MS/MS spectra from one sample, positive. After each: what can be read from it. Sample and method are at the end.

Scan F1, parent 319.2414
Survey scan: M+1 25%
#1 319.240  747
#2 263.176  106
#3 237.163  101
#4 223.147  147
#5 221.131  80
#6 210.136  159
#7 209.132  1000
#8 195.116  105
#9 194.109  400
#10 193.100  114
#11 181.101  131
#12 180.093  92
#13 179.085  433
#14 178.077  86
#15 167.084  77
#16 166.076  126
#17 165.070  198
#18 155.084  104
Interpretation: Tentative formulas, best first: C24H31+, score 0.86. Assuming C24H31+: peaks explained: 209.132 C16H17+, 179.085 C14H11+. Elutes at 5.4 min. CE 15.

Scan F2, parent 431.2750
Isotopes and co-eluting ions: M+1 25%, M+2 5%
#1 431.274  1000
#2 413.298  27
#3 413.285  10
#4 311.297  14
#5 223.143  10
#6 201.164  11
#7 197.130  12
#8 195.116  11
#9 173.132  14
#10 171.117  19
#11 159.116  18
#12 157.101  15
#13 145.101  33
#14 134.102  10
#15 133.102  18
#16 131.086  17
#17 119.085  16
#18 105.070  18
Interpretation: Fragments: 171.117 C13H15+, 145.101 C11H13+, 105.070 C8H9+. Best ion formula, uncertain: C24H40NaO5+. Elutes at 5.4 min. CE 15.

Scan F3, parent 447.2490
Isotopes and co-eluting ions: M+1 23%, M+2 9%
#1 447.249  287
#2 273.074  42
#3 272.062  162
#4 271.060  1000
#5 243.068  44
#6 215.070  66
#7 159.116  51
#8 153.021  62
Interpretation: Best ion formula, uncertain: C24H40KO5+. A better scan would help confirm this. Much of the strong signal is not assigned to this ion. Elutes at 5.6 min. CE 15.

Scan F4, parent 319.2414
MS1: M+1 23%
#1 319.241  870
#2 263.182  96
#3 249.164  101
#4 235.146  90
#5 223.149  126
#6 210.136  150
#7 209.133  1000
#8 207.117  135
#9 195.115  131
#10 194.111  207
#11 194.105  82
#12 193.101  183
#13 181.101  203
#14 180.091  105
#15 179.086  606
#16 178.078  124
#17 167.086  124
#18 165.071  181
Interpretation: Tentative formulas, best first: C24H31+, score 0.78. Assuming C24H31+: fragments: 209.133 C16H17+, 207.117 C16H15+, 193.101 C15H13+, 181.101 C14H13+, 179.086 C14H11+, 165.071 C13H9+. Elutes at 5.7 min. CE 15.

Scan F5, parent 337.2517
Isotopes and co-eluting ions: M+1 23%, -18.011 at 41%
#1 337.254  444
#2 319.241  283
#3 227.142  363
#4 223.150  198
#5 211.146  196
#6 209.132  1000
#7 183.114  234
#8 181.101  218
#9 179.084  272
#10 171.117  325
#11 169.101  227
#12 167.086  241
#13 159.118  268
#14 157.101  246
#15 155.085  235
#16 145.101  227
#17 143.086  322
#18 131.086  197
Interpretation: Fragment formulas: 227.142 C16H19O+, 209.132 C16H17+. Best ion formula, uncertain: C24H33O+. Elutes at 6.0 min. CE 15.

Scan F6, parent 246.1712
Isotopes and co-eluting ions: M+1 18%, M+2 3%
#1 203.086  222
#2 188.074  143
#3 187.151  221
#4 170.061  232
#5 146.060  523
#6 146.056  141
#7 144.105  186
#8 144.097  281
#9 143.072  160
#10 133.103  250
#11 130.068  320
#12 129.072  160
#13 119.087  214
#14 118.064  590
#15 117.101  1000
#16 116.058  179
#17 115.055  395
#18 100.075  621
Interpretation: No annotation. Elutes at 6.0 min. CE 15.

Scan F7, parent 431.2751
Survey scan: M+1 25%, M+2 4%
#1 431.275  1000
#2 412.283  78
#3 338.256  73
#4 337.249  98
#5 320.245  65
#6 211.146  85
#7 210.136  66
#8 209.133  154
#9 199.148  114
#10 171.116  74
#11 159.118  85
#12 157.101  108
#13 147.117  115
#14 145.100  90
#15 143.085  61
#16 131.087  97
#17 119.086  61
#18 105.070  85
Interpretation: Best ion formula, uncertain: C24H40NaO5+. A better scan would help confirm this. Elutes at 6.0 min. CE 15.

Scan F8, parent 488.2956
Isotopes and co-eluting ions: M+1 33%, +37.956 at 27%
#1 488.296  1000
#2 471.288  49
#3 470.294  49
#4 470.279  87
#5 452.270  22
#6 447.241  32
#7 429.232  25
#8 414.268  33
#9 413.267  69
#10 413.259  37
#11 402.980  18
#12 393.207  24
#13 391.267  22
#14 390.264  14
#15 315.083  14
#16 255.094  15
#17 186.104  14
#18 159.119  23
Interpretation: Best ion formula, uncertain: C26H43NNaO6+. This spectrum alone may not be enough to confirm it. Elutes at 6.2 min. CE 15.

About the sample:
Instrument: Waters SYNAPT G2-S
